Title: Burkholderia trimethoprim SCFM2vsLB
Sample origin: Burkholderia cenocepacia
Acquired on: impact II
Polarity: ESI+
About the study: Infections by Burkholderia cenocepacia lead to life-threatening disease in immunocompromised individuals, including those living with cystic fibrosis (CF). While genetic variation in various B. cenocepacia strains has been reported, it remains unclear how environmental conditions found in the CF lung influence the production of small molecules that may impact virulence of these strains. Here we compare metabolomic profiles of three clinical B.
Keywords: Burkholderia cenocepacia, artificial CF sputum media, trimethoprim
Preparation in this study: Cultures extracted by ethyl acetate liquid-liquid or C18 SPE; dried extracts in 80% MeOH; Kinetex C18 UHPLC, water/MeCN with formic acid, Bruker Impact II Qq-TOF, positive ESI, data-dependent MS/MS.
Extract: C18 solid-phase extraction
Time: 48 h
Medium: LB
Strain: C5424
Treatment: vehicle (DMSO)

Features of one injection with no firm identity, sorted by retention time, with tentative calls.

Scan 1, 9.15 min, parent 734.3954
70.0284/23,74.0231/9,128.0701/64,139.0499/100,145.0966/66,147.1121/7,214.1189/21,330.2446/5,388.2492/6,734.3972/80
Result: By mass alone: 74.0231 C2H4NO2+, 70.0284 C3H4NO+.

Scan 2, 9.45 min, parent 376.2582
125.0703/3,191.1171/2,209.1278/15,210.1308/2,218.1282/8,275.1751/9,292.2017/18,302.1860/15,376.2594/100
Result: Assigned ions: 302.1860 C17H24N3O2+, 275.1751 C16H23N2O2+, 218.1282 C12H16N3O+, 209.1278 C11H17N2O2+. [M+H]+ of C21H33N3O3; best candidate, uncertain: CC(C)(C)C(=O)Nc1cc(NC(=O)C(C)(C)C)cc(NC(=O)C(C)(C)C)c1. Likely class: Benzene and substituted derivatives.
Possible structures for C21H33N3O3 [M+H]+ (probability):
CC(C)(C)C(=O)Nc1cc(NC(=O)C(C)(C)C)cc(NC(=O)C(C)(C)C)c1, p=0.69
none of these, p=0.31

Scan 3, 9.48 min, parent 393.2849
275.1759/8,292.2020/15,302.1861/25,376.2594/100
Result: Losses from the precursor: NH3 to 376.2594. Fragments: 376.2594 C21H34N3O3+, 292.2020 C16H26N3O2+. [M+NH4]+ of C21H33N3O3; best candidate, uncertain: CC(C)(C)C(=O)Nc1cc(NC(=O)C(C)(C)C)cc(NC(=O)C(C)(C)C)c1.
Possible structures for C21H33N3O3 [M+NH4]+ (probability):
CC(C)(C)C(=O)Nc1cc(NC(=O)C(C)(C)C)cc(NC(=O)C(C)(C)C)c1, p=0.65
none of these, p=0.35

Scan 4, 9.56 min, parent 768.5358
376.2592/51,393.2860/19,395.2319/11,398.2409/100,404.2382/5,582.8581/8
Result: [2M+NH4]+ of C21H33N3O3; best candidate, uncertain: CC(C)(C)C(=O)Nc1cc(NC(=O)C(C)(C)C)cc(NC(=O)C(C)(C)C)c1. This ion alone may not settle the call.

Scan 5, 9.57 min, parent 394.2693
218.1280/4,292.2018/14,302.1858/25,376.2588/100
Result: Losses from the precursor: H2O to 376.2588. Peaks explained: 376.2588 C21H34N3O3+, 292.2018 C16H26N3O2+, 218.1280 C12H16N3O+. C21H36N3O4+; most likely C21H35N3O4 as [M+H]+. No structure assigned.
Possible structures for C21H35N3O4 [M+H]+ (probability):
CC(C)(C)C(=O)NCC1OC(Cc2cc(CN3CCCCC3)on2)CCC1O (in silico), p=0.10
none of these, p=0.90

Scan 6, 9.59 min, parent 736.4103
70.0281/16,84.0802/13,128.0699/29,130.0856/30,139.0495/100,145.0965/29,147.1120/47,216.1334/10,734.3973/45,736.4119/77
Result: By mass alone: 84.0802 C5H10N+, 70.0281 C3H4NO+.

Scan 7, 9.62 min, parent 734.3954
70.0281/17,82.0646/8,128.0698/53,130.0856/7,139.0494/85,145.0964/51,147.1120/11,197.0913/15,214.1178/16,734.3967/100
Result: By mass alone: 70.0281 C3H4NO+.

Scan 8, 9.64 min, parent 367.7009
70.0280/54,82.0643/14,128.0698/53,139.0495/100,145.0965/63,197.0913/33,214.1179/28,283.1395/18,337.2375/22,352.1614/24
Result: By mass alone: 70.0280 C3H4NO+.

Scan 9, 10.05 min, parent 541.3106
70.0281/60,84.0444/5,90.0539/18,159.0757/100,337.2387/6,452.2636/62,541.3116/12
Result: Fragments: 452.2636 C24H38NO7+, 159.0757 C6H11N2O3+, 90.0539 C3H8NO2+, 70.0281 C3H4NO+. Ion formula probably C27H45N2O9+.

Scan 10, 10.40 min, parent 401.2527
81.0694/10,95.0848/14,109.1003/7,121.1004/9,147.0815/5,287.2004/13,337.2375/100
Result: Losses from the precursor: CH2O2 + H2O to 337.2375. C21H37O7+; most likely C21H36O7 as [M+H]+. No structure assigned. A better scan would help confirm this.

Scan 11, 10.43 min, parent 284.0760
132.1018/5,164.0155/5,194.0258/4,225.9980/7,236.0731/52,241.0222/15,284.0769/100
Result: Losses from the precursor: CH4S to 236.0731. Fragments: 236.0731 C12H14NO2S+, 225.9980 C9H8NO2S2+. C13H18NO2S2+; most likely C13H17NO2S2 as [M+H]+. No structure assigned.

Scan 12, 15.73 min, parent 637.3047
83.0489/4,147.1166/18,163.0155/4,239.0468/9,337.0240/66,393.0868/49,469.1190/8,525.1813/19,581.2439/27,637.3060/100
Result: Losses from the precursor: C4H8 to 581.2439. Peaks explained: 581.2439 C29H43O8P2+, 393.0868 C15H23O8P2+. [M+H]+ of C33H50O8P2; best candidate, uncertain: CC(C)(C)c1ccc(OP2(=O)OCC3(CO2)COP(=O)(Oc2ccc(C(C)(C)C)cc2C(C)(C)C)OC3)c(C(C)(C)C)c1.
Possible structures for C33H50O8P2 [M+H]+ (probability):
CC(C)(C)c1ccc(OP2(=O)OCC3(CO2)COP(=O)(Oc2ccc(C(C)(C)C)cc2C(C)(C)C)OC3)c(C(C)(C)C)c1, p=0.64
none of these, p=0.36

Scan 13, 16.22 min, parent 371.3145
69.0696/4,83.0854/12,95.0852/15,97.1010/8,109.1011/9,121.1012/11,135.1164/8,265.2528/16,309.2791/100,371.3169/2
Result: [M+H]+ of C22H42O4; a weak lead is 2-(2-hydroxyethoxy)ethyl (Z)-octadec-9-enoate, CCCCCCCCC=CCCCCCCCC(=O)OCCOCCO or something close to it.
Possible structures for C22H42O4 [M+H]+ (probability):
2-(2-hydroxyethoxy)ethyl (Z)-octadec-9-enoate, CCCCCCCCC=CCCCCCCCC(=O)OCCOCCO, p=0.56
none of these, p=0.44

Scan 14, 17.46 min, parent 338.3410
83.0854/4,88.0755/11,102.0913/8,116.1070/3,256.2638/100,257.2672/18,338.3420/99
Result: Main product ions: 256.2638 C16H34NO+, 88.0755 C4H10NO+. [M+H]+ of C22H43NO; probably N-cyclohexylhexadecanamide, CCCCCCCCCCCCCCCC(=O)NC1CCCCC1 or a near isomer. Likely class: Fatty Acyls.
Possible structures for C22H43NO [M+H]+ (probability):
N-cyclohexylhexadecanamide, CCCCCCCCCCCCCCCC(=O)NC1CCCCC1, p=0.75
none of these, p=0.25

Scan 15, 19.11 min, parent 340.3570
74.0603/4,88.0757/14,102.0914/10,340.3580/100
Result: Fragments: 102.0914 C5H12NO+, 88.0757 C4H10NO+, 74.0603 C3H8NO+. [M+H]+ of C22H45NO; a weak lead is Docosanamide, CCCCCCCCCCCCCCCCCCCCCC(N)=O or something close to it.
Possible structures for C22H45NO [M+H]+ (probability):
Docosanamide, CCCCCCCCCCCCCCCCCCCCCC(N)=O, p=0.69
amylamine-C17:0, CCCCCCCCCCCCCCCCC(=O)NCCCCC, p=0.03
none of these, p=0.28

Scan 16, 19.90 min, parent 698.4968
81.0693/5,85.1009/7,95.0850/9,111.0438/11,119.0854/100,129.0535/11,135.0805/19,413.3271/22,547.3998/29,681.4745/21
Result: Assigned ions: 547.3998 C33H55O6+, 119.0854 C9H11+. Ion formula probably C42H68NO7+.
